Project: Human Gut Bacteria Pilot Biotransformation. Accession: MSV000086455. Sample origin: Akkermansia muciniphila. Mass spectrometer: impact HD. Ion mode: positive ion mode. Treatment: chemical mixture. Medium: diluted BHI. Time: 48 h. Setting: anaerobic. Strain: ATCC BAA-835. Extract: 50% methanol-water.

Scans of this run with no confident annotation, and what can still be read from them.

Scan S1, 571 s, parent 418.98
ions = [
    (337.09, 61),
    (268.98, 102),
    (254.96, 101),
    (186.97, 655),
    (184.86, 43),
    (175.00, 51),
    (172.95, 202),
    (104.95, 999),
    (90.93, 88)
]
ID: Reads as inorganic or metal-containing ion. A better scan would help confirm this.

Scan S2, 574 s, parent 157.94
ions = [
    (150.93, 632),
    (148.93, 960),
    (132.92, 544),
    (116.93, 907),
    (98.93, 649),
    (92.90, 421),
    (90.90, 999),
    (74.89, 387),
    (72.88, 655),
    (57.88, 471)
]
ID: Reads as inorganic or metal-containing ion. A better scan would help confirm this.

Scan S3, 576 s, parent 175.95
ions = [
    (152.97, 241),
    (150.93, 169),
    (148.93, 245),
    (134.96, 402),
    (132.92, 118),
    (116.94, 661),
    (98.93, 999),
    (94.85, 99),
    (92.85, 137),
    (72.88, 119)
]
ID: Reads as inorganic or metal-containing ion. A better scan would help confirm this.

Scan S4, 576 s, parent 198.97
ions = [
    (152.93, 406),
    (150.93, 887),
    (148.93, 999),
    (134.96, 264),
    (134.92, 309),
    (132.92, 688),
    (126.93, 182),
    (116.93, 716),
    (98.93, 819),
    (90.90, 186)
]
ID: Reads as inorganic or metal-containing ion. A better scan would help confirm this.

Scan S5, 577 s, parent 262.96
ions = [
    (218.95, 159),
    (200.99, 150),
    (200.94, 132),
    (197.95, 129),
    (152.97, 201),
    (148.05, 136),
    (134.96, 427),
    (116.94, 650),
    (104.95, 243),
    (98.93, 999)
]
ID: Reads as inorganic or metal-containing ion. A better scan would help confirm this.

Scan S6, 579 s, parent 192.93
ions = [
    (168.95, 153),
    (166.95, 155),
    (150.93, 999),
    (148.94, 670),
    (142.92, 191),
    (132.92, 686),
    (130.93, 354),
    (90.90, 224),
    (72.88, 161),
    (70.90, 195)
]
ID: Reads as inorganic or metal-containing ion. A better scan would help confirm this.

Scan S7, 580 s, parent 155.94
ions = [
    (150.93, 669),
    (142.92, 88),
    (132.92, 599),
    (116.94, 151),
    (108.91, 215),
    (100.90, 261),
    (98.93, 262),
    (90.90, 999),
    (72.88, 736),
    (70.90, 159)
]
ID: Reads as inorganic or metal-containing ion. A better scan would help confirm this.

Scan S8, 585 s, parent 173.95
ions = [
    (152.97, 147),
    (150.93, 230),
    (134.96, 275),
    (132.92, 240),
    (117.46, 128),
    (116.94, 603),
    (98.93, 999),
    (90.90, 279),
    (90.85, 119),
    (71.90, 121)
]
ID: Reads as inorganic or metal-containing ion. A better scan would help confirm this.

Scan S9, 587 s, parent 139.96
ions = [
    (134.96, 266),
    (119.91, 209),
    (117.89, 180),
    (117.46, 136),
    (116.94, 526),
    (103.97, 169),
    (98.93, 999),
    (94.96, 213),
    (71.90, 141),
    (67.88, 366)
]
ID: Reads as inorganic or metal-containing ion. A better scan would help confirm this.

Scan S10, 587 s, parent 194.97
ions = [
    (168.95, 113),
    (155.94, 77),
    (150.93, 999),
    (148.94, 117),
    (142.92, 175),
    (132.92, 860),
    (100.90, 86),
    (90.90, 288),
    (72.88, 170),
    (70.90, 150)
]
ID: Reads as inorganic or metal-containing ion. A better scan would help confirm this.

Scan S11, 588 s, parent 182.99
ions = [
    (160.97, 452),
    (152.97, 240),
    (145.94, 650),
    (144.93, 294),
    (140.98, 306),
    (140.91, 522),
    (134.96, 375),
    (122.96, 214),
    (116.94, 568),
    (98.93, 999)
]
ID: Reads as inorganic or metal-containing ion. A better scan would help confirm this.

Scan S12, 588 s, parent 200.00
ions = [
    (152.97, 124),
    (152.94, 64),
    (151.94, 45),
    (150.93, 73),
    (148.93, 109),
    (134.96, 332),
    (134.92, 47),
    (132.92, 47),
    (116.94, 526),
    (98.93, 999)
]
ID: Reads as inorganic or metal-containing ion. A better scan would help confirm this.

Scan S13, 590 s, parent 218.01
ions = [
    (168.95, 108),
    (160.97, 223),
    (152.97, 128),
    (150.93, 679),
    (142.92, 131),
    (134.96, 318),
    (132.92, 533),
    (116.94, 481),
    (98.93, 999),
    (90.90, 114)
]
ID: Reads as inorganic or metal-containing ion. A better scan would help confirm this.

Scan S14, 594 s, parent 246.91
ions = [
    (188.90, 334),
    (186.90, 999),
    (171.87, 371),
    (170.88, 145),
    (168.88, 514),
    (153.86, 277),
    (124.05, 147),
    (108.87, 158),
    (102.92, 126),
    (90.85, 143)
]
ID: Reads as inorganic or metal-containing ion. A better scan would help confirm this.

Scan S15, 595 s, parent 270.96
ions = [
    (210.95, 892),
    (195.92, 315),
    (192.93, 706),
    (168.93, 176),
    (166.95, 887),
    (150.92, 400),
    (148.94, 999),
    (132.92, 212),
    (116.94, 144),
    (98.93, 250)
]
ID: Reads as inorganic or metal-containing ion. A better scan would help confirm this.

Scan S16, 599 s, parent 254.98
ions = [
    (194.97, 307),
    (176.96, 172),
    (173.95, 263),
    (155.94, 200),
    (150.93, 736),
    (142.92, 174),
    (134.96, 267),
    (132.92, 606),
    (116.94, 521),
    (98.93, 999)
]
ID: Reads as inorganic or metal-containing ion. A better scan would help confirm this.

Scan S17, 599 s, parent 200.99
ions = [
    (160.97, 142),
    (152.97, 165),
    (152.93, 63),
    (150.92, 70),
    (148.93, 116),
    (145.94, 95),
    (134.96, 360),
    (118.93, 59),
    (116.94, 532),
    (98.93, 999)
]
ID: Reads as inorganic or metal-containing ion. A better scan would help confirm this.
